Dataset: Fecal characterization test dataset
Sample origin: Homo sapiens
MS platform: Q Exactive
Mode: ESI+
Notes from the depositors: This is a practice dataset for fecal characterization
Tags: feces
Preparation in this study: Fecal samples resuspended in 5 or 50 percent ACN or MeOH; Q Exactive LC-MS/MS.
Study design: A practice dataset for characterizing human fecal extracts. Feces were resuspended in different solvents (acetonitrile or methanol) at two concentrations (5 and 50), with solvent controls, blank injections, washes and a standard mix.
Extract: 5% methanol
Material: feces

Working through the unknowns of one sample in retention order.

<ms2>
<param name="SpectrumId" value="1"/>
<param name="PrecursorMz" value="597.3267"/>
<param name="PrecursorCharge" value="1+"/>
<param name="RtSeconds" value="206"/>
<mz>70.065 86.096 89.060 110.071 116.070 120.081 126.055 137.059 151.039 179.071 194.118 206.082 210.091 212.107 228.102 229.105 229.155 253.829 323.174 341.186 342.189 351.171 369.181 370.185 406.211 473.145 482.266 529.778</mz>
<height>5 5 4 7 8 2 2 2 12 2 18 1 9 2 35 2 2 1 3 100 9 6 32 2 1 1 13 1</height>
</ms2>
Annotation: Fragments with one fitting formula: 116.070 C5H10NO2+, 110.071 C5H8N3+, 86.096 C5H12N+. No formula scored well. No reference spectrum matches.

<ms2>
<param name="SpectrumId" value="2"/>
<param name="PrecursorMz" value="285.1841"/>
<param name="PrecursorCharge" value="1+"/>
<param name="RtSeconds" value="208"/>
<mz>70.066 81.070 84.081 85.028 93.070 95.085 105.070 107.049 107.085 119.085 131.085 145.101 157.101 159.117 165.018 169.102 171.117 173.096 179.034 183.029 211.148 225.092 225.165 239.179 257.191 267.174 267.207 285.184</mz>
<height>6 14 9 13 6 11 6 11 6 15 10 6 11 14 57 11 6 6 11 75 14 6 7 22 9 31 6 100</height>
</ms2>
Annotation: Precursor loses H2O to 267.174, CH2O2 to 239.179. Fragments with one fitting formula: 171.117 C13H15+, 169.102 C13H13+, 159.117 C12H15+, 157.101 C12H13+, 145.101 C11H13+, 131.085 C10H11+, 119.085 C9H11+, 107.085 C8H11+, 107.049 C7H7O+, 105.070 C8H9+, 95.085 C7H11+, 93.070 C7H9+, 85.028 C4H5O2+, 84.081 C5H10N+, 81.070 C6H9+, 70.066 C4H8N+. No formula scored well. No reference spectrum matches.

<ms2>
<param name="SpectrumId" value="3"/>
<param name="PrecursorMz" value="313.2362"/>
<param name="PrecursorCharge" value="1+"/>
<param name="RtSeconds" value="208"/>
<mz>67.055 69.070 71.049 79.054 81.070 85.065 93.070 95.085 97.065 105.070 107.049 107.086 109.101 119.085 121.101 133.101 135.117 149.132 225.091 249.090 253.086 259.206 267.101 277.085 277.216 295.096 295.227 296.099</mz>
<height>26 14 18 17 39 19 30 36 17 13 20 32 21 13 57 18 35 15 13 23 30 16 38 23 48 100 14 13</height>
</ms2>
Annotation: Composition C18H33O4+; not identified further. Confidence 1.00.
Fragment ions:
- m/z 295.227 C18H31O3+ (H2O lost)
- m/z 277.216 C18H29O2+ (2 H2O lost)
- m/z 259.206 C18H27O+ (3 H2O lost)
- m/z 149.132 C11H17+
- m/z 135.117 C10H15+
- m/z 133.101 C10H13+
- m/z 121.101 C9H13+
- m/z 119.085 C9H11+
- m/z 109.101 C8H13+
- m/z 107.086 C8H11+
- m/z 107.049 C7H7O+
- m/z 105.070 C8H9+
- m/z 97.065 C6H9O+
- m/z 95.085 C7H11+
- m/z 93.070 C7H9+
- m/z 85.065 C5H9O+
- m/z 81.070 C6H9+
- m/z 79.054 C6H7+
- m/z 71.049 C4H7O+
- m/z 69.070 C5H9+
- m/z 67.055 C5H7+

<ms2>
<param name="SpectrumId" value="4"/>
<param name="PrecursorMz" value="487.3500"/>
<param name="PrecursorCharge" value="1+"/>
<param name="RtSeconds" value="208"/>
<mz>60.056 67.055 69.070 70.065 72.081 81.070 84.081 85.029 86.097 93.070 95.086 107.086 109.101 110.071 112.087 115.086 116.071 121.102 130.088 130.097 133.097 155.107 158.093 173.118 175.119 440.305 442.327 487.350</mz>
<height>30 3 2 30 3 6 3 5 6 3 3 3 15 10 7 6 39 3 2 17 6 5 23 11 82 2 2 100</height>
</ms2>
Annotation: Fragments with one fitting formula: 173.118 C9H17O3+, 158.093 C6H12N3O2+, 155.107 C9H15O2+, 133.097 C5H13N2O2+, 130.097 C5H12N3O+, 116.071 C5H10NO2+, 115.086 C5H11N2O+, 112.087 C5H10N3+, 110.071 C5H8N3+, 109.101 C8H13+, 86.097 C5H12N+, 85.029 C4H5O2+, 81.070 C6H9+, 70.065 C4H8N+. No formula scored well. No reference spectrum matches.

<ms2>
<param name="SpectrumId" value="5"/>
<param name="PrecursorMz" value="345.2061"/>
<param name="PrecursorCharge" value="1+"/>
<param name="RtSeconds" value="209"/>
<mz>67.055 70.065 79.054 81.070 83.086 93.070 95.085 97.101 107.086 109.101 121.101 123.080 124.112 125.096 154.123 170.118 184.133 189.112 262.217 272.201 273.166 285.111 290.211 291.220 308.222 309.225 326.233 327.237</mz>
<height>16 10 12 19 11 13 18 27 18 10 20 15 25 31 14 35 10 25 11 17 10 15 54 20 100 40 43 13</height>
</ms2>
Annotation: Composition C21H29O4+; not identified further. This scan alone may not settle the call.

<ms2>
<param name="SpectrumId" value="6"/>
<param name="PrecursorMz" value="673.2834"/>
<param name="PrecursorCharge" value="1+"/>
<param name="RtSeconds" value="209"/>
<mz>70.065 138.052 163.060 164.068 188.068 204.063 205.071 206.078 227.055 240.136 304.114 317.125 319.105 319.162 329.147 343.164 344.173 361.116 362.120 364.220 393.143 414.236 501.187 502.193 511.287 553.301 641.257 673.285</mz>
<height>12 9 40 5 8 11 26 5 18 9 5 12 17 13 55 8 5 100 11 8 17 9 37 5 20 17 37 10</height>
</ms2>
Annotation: C34H42N4NaO9+; most likely C34H42N4O9 as [M+Na]+. No structure assigned. Confidence 0.78.
Ranked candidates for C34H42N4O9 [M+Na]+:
- 0.10 COC(=O)C1C(=O)c2c([nH]c(CC3NC(=O)C(C)=C3CCO)c2C)C1c1[nH]c(CC2NC(=O)C(CCO)=C2C)c(C)c1CCC(=O)O (in silico)
- 0.90 other
Fragment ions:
- m/z 673.285 C34H42N4NaO9+ precursor
- m/z 641.257 C33H38N4NaO8+ (CH4O lost)
- m/z 502.193 C26H29N3NaO6+
- m/z 414.236 C21H33N3NaO4+
- m/z 364.220 C17H31N3NaO4+
- m/z 361.116 C19H18N2NaO4+
- m/z 344.173 C20H23N3NaO+
- m/z 329.147 C16H22N2NaO4+
- m/z 304.114 C11H18N3O7+
- m/z 240.136 C14H19NNaO+
- m/z 205.071 C8H13O6+
- m/z 204.063 C9H11NNaO3+
- m/z 188.068 C9H11NNaO2+
- m/z 164.068 C7H11NNaO2+
- m/z 138.052 C5H9NNaO2+
- m/z 70.065 C4H8N+

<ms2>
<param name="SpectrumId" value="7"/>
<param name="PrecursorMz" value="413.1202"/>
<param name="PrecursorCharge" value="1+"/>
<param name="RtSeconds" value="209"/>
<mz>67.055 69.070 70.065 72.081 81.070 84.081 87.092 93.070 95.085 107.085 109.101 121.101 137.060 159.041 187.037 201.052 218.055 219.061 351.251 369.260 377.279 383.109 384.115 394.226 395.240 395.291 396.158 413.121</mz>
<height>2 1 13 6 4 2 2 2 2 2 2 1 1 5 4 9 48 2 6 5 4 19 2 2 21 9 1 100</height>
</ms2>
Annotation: Precursor loses CH2O to 383.109. Fragments with one fitting formula: 81.070 C6H9+, 72.081 C4H10N+, 70.065 C4H8N+. No formula scored well. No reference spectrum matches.

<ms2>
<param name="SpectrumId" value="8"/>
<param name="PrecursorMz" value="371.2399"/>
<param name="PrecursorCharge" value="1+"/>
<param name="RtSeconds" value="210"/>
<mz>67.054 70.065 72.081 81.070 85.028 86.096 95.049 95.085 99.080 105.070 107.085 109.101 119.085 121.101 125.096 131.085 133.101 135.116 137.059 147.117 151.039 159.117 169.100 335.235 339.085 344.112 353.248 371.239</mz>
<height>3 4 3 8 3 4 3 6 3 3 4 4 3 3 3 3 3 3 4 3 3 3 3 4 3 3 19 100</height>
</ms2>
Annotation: Fragments with one fitting formula: 159.117 C12H15+, 147.117 C11H15+, 135.116 C10H15+, 133.101 C10H13+, 131.085 C10H11+, 125.096 C8H13O+, 121.101 C9H13+, 119.085 C9H11+, 109.101 C8H13+, 107.085 C8H11+, 105.070 C8H9+, 99.080 C6H11O+, 95.085 C7H11+, 95.049 C6H7O+, 86.096 C5H12N+, 85.028 C4H5O2+, 81.070 C6H9+, 72.081 C4H10N+, 70.065 C4H8N+, 67.054 C5H7+. No formula scored well. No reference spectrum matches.
